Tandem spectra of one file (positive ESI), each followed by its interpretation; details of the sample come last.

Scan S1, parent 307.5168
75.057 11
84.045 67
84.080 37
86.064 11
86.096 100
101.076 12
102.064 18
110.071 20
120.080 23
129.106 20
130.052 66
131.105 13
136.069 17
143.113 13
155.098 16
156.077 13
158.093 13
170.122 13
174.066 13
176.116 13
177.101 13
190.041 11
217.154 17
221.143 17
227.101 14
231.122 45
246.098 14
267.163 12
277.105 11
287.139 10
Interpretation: Small ions: 86.096 C5H12N+, 84.080 C5H10N+, 84.045 C4H6NO+. No formula scored well. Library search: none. Eluted at 70 s.

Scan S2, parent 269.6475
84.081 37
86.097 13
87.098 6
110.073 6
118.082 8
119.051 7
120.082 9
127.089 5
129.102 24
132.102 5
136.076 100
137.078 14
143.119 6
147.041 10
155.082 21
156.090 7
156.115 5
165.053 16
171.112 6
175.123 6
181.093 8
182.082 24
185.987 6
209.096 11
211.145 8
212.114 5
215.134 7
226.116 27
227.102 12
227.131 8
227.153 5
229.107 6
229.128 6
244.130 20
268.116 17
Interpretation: No formula scored well. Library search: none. Eluted at 78 s.

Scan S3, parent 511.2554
86.095 8
115.089 8
116.063 11 C9H8+•
123.084 8
130.067 63
134.958 10
146.033 10
166.052 8
178.062 11 C10H10O3+•
178.927 8
182.098 8
195.025 10
204.034 9
204.085 8 C8H14NO5+
227.119 84
229.154 16 C11H21N2O3+
231.008 10
231.861 11
255.113 100 C15H15N2O2+
256.116 10
267.100 10 C17H15O3+
283.106 64 C16H15N2O3+
284.098 8
285.978 8
294.182 9
302.962 7
304.776 8
333.993 12
377.180 11 C18H25N4O5+
395.188 11
427.029 9
444.126 12
490.686 8
493.195 8
508.257 8
511.254 8 C27H35N4O6+ precursor
Interpretation: Ion C27H35N4O6+, likely [M+H]+ of C27H34N4O6; structure open. This scan alone may not settle the call. Eluted at 180 s.

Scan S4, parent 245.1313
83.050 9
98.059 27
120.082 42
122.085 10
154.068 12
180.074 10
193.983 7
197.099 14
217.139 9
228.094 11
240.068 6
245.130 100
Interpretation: Losses from the precursor: C3H9NO2 to 154.068. Small ions: 83.050 C5H7O+. No formula scored well. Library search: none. Eluted at 190 s.

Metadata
Species named by the depositors: Homo sapiens
MS platform: maXis
Study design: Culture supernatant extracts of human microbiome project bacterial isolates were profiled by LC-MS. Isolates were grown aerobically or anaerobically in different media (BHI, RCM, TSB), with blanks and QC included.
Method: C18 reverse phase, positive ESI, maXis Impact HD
Setting: aerobic
Material: culture supernatant
Medium: brain heart infusion broth
Strain: Enterococcus faecalis TX1322
Extract: SPE, 100% methanol elution
Dataset: HMP cultures full set
Tags: bacteria, cultures, gut
Repository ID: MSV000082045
